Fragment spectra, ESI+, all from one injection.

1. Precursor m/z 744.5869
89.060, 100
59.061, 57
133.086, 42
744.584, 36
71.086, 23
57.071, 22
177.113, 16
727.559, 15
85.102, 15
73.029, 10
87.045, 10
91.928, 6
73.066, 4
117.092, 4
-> Fragments with one fitting formula: 89.060 C4H9O2+, 87.045 C4H7O2+, 85.102 C6H13+, 73.029 C3H5O2+, 71.086 C5H11+, 59.061 C2H7N2+, 57.071 C4H9+. Commonly read as 89.060 (polyethylene glycol unit), though other structures fit. Formula: undetermined. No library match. Retention 5.7 min.

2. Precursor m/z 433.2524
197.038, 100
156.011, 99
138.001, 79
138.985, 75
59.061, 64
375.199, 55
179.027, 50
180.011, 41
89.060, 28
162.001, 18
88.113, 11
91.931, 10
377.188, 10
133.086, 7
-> Fragments with one fitting formula: 89.060 C4H9O2+, 88.113 C5H14N+, 59.061 C2H7N2+. Commonly read as 89.060 (polyethylene glycol unit), though other structures fit. Ranked ion formulas (unconfirmed): C24H37N2O3S+, score 0.25. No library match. Retention 5.4 min.

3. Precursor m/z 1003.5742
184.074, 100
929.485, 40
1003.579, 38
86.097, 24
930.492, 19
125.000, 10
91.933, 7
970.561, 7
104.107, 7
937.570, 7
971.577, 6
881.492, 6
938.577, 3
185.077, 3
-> Fragments with one fitting formula: 104.107 C5H14NO+, 86.097 C5H12N+. Formula: undetermined. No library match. Retention 5.3 min.

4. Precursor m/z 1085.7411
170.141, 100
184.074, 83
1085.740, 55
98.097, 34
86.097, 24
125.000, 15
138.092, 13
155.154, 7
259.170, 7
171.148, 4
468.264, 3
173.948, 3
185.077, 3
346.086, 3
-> Fragments with one fitting formula: 155.154 C9H19N2+, 98.097 C6H12N+, 86.097 C5H12N+. Formula: undetermined. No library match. Retention 5.3 min.

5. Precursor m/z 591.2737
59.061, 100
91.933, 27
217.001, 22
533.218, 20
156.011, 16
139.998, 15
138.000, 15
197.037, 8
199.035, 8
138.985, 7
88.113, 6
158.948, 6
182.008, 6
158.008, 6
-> Fragments with one fitting formula: 88.113 C5H14N+, 59.061 C2H7N2+. Formula: undetermined. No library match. Retention 6.0 min.

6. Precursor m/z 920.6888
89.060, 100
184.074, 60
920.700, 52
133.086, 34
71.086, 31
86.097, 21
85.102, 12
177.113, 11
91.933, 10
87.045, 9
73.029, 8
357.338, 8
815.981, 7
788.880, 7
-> Fragments with one fitting formula: 89.060 C4H9O2+, 87.045 C4H7O2+, 86.097 C5H12N+, 85.102 C6H13+, 73.029 C3H5O2+, 71.086 C5H11+. Commonly read as 89.060 (polyethylene glycol unit), though other structures fit. Formula: undetermined. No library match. Retention 5.4 min.

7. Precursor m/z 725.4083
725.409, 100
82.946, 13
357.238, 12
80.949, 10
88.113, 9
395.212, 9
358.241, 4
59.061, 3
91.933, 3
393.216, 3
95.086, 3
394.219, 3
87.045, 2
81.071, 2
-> Ion formula probably C36H62NaO13+. This ion alone may not settle the call. Retention 5.2 min.

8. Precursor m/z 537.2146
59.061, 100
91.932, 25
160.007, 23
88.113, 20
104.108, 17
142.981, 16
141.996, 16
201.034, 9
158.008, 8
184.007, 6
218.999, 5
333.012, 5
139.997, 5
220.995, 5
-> Fragments with one fitting formula: 104.108 C5H14NO+, 88.113 C5H14N+, 59.061 C2H7N2+. Commonly read as 104.108 (choline), though other structures fit. Formula: undetermined. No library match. Retention 6.0 min.

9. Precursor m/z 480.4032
480.403, 100 [C27H55NNaO4+ (precursor)]
174.149, 87 [C9H20NO2+]
156.139, 20 [C9H18NO+]
98.097, 13 [C6H12N+]
175.152, 6
88.113, 5 [C5H14N+]
116.107, 4 [C6H14NO+]
341.306, 4 [C21H41O3+ (loss of C6H14NNaO)]
439.320, 4
59.050, 3
71.086, 2
69.071, 2
83.086, 1
114.092, 1
-> Likely formula C27H55NO4 ([M+Na]+, ion C27H55NNaO4+). Retention 6.6 min.

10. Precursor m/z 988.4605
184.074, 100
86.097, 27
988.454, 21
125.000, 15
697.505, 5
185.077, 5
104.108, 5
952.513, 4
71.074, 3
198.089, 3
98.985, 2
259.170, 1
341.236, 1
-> Fragments with one fitting formula: 104.108 C5H14NO+, 86.097 C5H12N+. Formula: undetermined. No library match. Retention 6.7 min.

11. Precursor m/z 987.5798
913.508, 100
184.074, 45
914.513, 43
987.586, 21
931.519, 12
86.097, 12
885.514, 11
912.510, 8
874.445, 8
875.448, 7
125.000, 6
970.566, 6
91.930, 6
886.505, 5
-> Neutral losses: C4H8 to 931.519. Fragments with one fitting formula: 86.097 C5H12N+. Formula: undetermined. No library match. Retention 5.2 min.

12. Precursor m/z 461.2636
461.264, 100 [C21H43NaO7P+ (precursor)]
148.998, 72 [C2H7NaO4P+]
80.949, 34
357.238, 23
313.274, 20 [C19H37O3+ (loss of C2H6NaO4P)]
393.216, 17
57.071, 16 [C4H9+]
71.086, 15 [C5H11+]
95.086, 14 [C7H11+]
59.061, 14
444.385, 13
85.102, 11 [C6H13+]
81.071, 10 [C6H9+]
109.102, 7 [C8H13+]
-> Likely formula C21H43O7P ([M+Na]+, ion C21H43NaO7P+). Retention 5.2 min.
Structure candidates for C21H43O7P [M+Na]+, most likely first: CCCCCCCCCCCCCCCC(=O)OCC(O)COP(=O)(OC)OC (30%); CCCCCCCCCCCCCCCC(=O)OCC(O)COP(=O)(O)OCC (10%); something else (60%)

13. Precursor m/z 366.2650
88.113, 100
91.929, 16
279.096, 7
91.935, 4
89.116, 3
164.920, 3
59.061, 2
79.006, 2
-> Fragments with one fitting formula: 88.113 C5H14N+. Ranked ion formulas (unconfirmed): C21H36NO4+, score 0.55. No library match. Retention 5.8 min.

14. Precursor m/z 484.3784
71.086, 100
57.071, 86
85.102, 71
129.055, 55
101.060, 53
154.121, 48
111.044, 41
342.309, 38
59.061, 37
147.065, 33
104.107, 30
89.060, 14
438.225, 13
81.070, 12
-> Fragments with one fitting formula: 104.107 C5H14NO+, 89.060 C4H9O2+, 85.102 C6H13+, 81.070 C6H9+, 71.086 C5H11+, 59.061 C2H7N2+, 57.071 C4H9+. Commonly read as 104.107 (choline), though other structures fit. Formula: undetermined. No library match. Retention 5.3 min.

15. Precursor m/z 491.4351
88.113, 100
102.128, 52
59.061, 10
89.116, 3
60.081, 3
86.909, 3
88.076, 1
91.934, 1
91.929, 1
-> Ranked ion formulas (unconfirmed): C34H55N2+, score 0.69. If C34H55N2+: assigned ions: 102.128 C6H16N+, 88.113 C5H14N+, 59.061 C2H7N2+. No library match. Retention 6.3 min.

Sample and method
Source: Homo sapiens
Mass spectrometer: Q-Exactive
Preparation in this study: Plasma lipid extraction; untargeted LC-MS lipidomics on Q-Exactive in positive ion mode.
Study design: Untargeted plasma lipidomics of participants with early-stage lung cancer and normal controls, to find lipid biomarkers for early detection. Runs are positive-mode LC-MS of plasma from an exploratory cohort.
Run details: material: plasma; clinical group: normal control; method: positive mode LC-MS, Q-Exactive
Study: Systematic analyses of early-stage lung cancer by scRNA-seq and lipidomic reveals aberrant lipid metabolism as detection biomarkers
